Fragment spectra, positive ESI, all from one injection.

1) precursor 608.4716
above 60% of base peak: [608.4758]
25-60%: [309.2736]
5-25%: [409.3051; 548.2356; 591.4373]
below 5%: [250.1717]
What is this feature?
Ion formula C32H66NO9+; adduct and structure open. This scan alone may not settle the call. It comes off at 2.9 min.

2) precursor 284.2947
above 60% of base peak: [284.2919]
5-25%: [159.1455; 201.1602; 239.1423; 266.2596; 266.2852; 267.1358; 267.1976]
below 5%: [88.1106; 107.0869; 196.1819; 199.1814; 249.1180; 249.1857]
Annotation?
Precursor loses H2O to 266.2852. Low-mass fragments fit 88.1106 C5H14N+. It comes off at 3.0 min.

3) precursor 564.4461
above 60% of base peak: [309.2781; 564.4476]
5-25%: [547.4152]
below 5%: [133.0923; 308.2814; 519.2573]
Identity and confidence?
[M+NH4]+ of C30H58O8; a weak lead is CCCCCCCCC=CCCCCCCCC(=O)OCCOCCOCCOCCOCCOCCO or something close to it. Likely class: Fatty Acyls. This scan alone may not settle the call. It comes off at 3.0 min.
Ranked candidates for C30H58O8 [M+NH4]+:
  CCCCCCCCC=CCCCCCCCC(=O)OCCOCCOCCOCCOCCOCCO: 0.67
  something else: 0.33

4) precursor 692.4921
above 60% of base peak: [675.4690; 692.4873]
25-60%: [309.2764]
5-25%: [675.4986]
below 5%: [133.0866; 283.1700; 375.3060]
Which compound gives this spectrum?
Precursor loses NH3 to 675.4690. Formula candidates: C42H66N3O5+ 0.09. It comes off at 3.0 min.

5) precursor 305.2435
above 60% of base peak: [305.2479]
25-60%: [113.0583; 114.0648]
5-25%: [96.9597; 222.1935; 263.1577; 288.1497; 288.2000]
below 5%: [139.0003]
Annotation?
Ion formula probably C18H34NaO2+. Another ion of the same compound would help confirm this. It comes off at 3.0 min.

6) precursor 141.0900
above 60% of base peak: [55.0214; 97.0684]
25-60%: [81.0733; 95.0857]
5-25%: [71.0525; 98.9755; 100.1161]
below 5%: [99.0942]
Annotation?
Precursor loses CH2O2 to 95.0857. Ion formula probably C8H13O2+. The call may need more than this one scan. It comes off at 3.0 min.

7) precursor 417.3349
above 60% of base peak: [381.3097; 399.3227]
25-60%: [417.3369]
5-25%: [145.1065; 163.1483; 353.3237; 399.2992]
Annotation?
Ion formula probably C27H45O3+. The call may need more than this one scan. It comes off at 3.1 min.

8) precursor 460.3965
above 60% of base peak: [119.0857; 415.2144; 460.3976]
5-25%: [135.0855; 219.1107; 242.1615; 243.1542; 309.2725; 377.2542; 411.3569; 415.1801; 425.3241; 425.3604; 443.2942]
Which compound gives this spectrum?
Precursor loses H2O + NH3 to 425.3604. Low-mass fragments fit 119.0857 C9H11+. It comes off at 3.2 min.

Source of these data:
Sample origin: Homo sapiens
Time: 7 days
Material: white adipose tissue
Method: positive ion mode
Dose: 1 uM
Data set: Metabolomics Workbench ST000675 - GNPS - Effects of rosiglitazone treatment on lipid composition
Keywords: Metabolomics Workbench, ST000675, MS analysis
Repository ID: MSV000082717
